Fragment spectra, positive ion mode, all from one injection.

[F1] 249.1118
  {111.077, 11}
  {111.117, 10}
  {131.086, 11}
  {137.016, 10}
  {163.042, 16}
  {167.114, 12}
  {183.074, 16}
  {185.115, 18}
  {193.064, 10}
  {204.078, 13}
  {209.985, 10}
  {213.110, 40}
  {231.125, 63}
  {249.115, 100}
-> Tentative composition C14H17O4+. This scan alone may not settle the call. Some main peaks are unassigned, so the spectrum may be mixed. Observed at 2.7 min.

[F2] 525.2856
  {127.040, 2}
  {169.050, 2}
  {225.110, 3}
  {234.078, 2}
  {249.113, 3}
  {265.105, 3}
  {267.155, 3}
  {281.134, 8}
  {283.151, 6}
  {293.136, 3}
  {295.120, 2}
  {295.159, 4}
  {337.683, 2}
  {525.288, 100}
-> Tentative composition C22H46NaO12+. Another ion of the same compound would help confirm this. Observed at 2.7 min.

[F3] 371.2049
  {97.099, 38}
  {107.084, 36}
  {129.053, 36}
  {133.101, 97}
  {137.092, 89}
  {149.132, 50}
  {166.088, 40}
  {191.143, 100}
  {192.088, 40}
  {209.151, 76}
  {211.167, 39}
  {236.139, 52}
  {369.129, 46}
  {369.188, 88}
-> Tentative composition C19H31O7+. This scan alone may not settle the call. Observed at 3.1 min.

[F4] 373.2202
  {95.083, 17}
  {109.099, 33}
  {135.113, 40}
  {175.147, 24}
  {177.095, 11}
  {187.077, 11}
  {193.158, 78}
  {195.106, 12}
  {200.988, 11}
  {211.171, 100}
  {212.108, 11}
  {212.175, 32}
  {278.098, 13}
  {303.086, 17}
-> Ion C19H33O7+, likely [M+H]+ of C19H32O7; structure open. Class: Fatty Acyls. Observed at 3.2 min.
Peak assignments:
  211.171: C13H23O2+
  193.158: C13H21O+
  187.077: C12H11O2+
  175.147: C13H19+
  109.099: C8H13+

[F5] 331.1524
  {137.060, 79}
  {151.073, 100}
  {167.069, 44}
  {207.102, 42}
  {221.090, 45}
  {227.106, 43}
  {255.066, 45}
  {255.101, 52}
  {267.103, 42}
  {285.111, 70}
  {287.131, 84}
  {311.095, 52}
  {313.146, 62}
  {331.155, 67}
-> Tentative composition C19H23O5+. This scan alone may not settle the call. Observed at 2.9 min.

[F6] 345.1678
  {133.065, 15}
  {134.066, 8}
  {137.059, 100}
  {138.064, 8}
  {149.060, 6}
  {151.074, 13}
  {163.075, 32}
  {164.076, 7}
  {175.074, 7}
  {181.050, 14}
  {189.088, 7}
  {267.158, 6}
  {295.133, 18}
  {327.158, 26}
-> Tentatively Secoisolariciresinol, COc1cc(CC(CO)C(CO)Cc2ccc(O)c(OC)c2)ccc1O (C20H26O6, [M+H-H2O]+). Class: Dibenzylbutane lignans. Observed at 3.0 min.
Peak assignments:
  327.158: C20H23O4+
  295.133: C19H19O3+
  181.050: C9H9O4+
  175.074: C11H11O2+
  163.075: C10H11O2+
  151.074: C9H11O2+
  149.060: C9H9O2+
  137.059: C8H9O2+
  133.065: C9H9O+
Ranked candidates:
  Secoisolariciresinol, COc1cc(CC(CO)C(CO)Cc2ccc(O)c(OC)c2)ccc1O as [M+H-H2O]+ 57%
  3,4-Divanillyltetrahydrofuran, COc1cc(CC2COCC2Cc2ccc(O)c(OC)c2)ccc1O as [M+H]+ 20%
  not listed 23%

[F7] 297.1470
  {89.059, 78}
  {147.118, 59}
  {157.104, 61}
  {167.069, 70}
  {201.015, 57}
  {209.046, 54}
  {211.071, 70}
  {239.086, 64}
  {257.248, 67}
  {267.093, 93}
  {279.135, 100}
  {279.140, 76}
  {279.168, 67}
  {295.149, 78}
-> Tentative composition C19H21O3+. This scan alone may not settle the call. Some main peaks are unassigned, so the spectrum may be mixed. Observed at 2.8 min.

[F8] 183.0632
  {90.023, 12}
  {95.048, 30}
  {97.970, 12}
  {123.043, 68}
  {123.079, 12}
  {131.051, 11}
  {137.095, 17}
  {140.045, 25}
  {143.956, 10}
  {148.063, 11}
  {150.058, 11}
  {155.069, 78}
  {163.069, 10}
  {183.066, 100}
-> The ion is C9H11O4+. This scan alone may not settle the call. Observed at 2.8 min.
Peak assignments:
  183.066: C9H11O4+ precursor
  155.069: C8H11O3+
  123.043: C7H7O2+
  95.048: C6H7O+
Ranked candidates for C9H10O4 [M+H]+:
  Syringaldehyde, COc1cc(C=O)cc(OC)c1O 21%
  2-hydroxy-4,6-dimethoxybenzaldehyde, COc1cc(O)c(C=O)c(OC)c1 3%
  not listed 76%

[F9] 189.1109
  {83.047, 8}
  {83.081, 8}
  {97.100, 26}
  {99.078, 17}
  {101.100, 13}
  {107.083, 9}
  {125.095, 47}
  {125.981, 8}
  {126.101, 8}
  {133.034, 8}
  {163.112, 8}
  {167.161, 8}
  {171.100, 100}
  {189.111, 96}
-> [M+H]+ of C9H16O4; a weak lead is Azelaic acid, O=C(O)CCCCCCCC(=O)O or something close to it. Class: Fatty Acyls. Observed at 3.3 min.
Peak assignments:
  189.111: C9H17O4+ precursor
  171.100: C9H15O3+
  125.095: C8H13O+
  97.100: C7H13+
Ranked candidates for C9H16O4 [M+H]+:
  Azelaic acid, O=C(O)CCCCCCCC(=O)O 32%
  not listed 68%

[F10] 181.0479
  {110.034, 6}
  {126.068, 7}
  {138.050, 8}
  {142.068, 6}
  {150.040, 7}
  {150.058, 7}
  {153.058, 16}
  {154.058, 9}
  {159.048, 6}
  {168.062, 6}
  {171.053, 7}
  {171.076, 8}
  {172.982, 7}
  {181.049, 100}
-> Tentative composition C9H9O4+. This scan alone may not settle the call. Observed at 2.9 min.

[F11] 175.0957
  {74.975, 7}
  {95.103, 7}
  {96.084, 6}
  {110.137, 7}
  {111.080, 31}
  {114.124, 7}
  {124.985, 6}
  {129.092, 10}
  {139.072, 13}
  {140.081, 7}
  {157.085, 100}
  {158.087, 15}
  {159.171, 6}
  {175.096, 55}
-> Ion C8H15O4+, likely [M+H]+ of C8H14O4; structure open. This scan alone may not settle the call. Observed at 2.8 min.
Peak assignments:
  175.096: C8H15O4+ precursor
  157.085: C8H13O3+
  129.092: C7H13O2+
  111.080: C7H11O+
Ranked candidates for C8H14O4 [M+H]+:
  Suberic acid, O=C(O)CCCCCCC(=O)O 12%
  not listed 88%

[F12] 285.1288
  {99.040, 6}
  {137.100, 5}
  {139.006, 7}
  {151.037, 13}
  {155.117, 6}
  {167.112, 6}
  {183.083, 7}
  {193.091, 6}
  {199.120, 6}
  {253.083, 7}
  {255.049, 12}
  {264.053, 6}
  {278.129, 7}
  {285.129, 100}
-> Tentative composition C12H22NaO6+. Another ion of the same compound would help confirm this. Observed at 3.0 min.

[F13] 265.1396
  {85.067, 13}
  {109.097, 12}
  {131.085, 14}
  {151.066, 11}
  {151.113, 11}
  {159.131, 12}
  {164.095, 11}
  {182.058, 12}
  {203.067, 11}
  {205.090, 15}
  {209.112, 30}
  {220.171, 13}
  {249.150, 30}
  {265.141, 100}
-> Tentative composition C15H21O4+. This scan alone may not settle the call. Observed at 3.2 min.

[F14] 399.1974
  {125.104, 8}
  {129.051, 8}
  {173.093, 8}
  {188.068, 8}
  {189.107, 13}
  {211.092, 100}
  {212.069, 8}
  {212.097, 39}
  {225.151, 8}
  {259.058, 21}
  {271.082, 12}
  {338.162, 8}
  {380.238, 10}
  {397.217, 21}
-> Tentative composition C18H32NaO8+. Another ion of the same compound would help confirm this. Observed at 3.2 min.
Peak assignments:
  271.082: C10H16NaO7+
  211.092: C9H16NaO4+
  173.093: C10H14NaO+
  129.051: C4H10NaO3+

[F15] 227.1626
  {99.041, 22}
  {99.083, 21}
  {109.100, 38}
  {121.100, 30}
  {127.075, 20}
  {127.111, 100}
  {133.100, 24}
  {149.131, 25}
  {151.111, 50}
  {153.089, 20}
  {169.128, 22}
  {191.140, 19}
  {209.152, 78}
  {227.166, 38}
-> Tentative composition C13H23O3+. Observed at 2.9 min.
Peak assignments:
  227.166: C13H23O3+ precursor
  209.152: C13H21O2+
  153.089: C9H13O2+
  151.111: C10H15O+
  149.131: C11H17+
  133.100: C10H13+
  127.111: C8H15O+
  127.075: C7H11O2+
  121.100: C9H13+
  109.100: C8H13+
Ranked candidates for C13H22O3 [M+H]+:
  6,6-dimethyl-2,5,10-undecanetrione, CC(=O)CCCC(C)(C)C(=O)CCC(C)=O 15%
  not listed 85%

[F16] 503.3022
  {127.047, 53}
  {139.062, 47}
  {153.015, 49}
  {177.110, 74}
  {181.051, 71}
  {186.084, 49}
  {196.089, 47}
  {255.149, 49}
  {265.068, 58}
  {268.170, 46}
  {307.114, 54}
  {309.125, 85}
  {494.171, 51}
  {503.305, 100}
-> Tentative composition C22H47O12+. This scan alone may not settle the call. Some main peaks are unassigned, so the spectrum may be mixed. Observed at 2.8 min.

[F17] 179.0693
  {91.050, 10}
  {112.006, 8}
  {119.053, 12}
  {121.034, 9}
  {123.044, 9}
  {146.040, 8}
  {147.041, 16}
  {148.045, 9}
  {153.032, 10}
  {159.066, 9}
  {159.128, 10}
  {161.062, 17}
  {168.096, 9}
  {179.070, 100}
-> Tentative composition C10H11O3+. Observed at 3.2 min.

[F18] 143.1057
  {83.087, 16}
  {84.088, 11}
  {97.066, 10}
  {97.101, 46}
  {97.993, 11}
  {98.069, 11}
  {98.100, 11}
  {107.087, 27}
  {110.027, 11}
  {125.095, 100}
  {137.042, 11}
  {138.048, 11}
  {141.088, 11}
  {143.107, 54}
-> Ion C8H15O2+, likely [M+H]+ of C8H14O2; structure open. This scan alone may not settle the call. Observed at 2.8 min.
Peak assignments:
  143.107: C8H15O2+ precursor
  125.095: C8H13O+
  107.087: C8H11+
  97.101: C7H13+
  97.066: C6H9O+
Ranked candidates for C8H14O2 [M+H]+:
  gamma-Octanolactone, CCCCC1CCC(=O)O1 8%
  CCCC1CCCC(=O)O1 4%
  not listed 88%

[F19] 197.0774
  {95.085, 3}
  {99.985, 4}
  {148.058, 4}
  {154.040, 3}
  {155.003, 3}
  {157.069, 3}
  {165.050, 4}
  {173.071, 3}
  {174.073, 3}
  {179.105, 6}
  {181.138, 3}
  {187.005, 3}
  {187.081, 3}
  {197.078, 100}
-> Tentative composition C8H14NaO4+. Another ion of the same compound would help confirm this. Observed at 2.8 min.

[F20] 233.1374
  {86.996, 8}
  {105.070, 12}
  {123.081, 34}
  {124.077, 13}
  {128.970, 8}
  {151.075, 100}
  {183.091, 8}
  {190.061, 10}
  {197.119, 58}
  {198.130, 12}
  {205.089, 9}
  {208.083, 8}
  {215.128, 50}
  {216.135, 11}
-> Tentative composition C11H21O5+. Observed at 3.1 min.
Peak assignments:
  215.128: C11H19O4+
  197.119: C11H17O3+
  151.075: C9H11O2+
  123.081: C8H11O+
  105.070: C8H9+

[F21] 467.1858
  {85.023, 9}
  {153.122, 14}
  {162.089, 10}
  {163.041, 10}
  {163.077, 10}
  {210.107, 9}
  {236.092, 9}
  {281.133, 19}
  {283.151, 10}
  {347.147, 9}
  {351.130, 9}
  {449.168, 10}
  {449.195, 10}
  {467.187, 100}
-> [M+Na]+ of C21H32O10; a weak lead is dihydrophaseic acid 4-O-glucoside, CC(C=CC1(O)C2(C)COC1(C)CC(OC1OC(CO)C(O)C(O)C1O)C2)=CC(=O)O or something close to it. Another ion of the same compound would help confirm this. Observed at 2.6 min.
Peak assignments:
  467.187: C21H32NaO10+ precursor
  281.133: C13H22NaO5+
  163.077: C10H11O2+

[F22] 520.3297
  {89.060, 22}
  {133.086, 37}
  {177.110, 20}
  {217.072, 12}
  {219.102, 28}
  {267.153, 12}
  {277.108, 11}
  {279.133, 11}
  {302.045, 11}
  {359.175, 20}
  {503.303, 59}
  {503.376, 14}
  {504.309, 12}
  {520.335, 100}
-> The ion is C22H50NO12+. Class: Organooxygen compounds. This scan alone may not settle the call. Observed at 2.8 min.
Peak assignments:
  520.335: C22H50NO12+ precursor
  503.303: C22H47O12+
  277.108: C15H17O5+
  219.102: C13H15O3+
  217.072: C9H13O6+
  177.110: C8H17O4+
  133.086: C6H13O3+
  89.060: C4H9O2+

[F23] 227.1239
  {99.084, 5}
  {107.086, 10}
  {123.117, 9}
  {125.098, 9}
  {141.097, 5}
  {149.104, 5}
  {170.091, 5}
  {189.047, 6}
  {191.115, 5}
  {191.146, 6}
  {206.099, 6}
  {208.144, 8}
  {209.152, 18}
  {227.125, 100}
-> The ion is C10H20NaO4+. Another ion of the same compound would help confirm this. Observed at 2.8 min.

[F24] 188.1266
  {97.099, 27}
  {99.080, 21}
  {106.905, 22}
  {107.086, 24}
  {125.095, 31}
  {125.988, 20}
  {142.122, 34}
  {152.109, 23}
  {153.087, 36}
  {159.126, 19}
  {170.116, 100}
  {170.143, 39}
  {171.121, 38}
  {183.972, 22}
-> Tentative composition C9H18NO3+. Some main peaks are unassigned, so the spectrum may be mixed. Observed at 2.7 min.

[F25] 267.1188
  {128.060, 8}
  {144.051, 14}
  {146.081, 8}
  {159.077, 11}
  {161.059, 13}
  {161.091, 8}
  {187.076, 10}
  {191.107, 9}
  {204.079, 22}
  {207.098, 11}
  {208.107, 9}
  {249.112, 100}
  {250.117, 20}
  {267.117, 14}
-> Tentative composition C14H19O5+. This scan alone may not settle the call. Observed at 2.7 min.
Peak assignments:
  249.112: C14H17O4+
  191.107: C12H15O2+
  187.076: C12H11O2+
  161.059: C10H9O2+

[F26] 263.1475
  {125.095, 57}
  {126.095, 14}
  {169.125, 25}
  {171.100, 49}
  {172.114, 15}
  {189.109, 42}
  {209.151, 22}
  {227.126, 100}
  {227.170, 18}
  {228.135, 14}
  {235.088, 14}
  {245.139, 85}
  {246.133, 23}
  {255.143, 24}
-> Probably MG 9:1;O2, C12H22O6, as [M+H]+. Observed at 3.0 min.

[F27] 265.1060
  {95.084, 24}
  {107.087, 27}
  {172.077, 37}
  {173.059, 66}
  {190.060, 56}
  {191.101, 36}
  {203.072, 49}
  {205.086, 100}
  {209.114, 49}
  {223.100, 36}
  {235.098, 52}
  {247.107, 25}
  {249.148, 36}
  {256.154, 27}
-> The ion is C14H17O5+. This scan alone may not settle the call. Observed at 3.2 min.

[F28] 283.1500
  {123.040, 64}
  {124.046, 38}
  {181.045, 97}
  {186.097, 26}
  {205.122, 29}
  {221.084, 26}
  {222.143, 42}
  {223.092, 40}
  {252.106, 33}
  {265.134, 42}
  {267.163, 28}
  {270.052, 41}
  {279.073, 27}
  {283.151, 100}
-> Tentative composition C15H23O5+. This scan alone may not settle the call. Some main peaks are unassigned, so the spectrum may be mixed. Observed at 2.9 min.

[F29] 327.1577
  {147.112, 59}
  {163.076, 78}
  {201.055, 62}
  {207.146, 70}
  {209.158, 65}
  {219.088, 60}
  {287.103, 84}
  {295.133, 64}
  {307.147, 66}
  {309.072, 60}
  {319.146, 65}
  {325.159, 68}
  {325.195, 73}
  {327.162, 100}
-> Tentative composition C20H23O4+. This scan alone may not settle the call. Some main peaks are unassigned, so the spectrum may be mixed. Observed at 3.1 min.

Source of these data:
Sample origin: Homo sapiens
MS platform: maXis
Run details: time: 4 months after first collection (Time2); method: maXis Impact, ESI positive; extract: ethanol-water (1:1); material: hand skin swab
Title: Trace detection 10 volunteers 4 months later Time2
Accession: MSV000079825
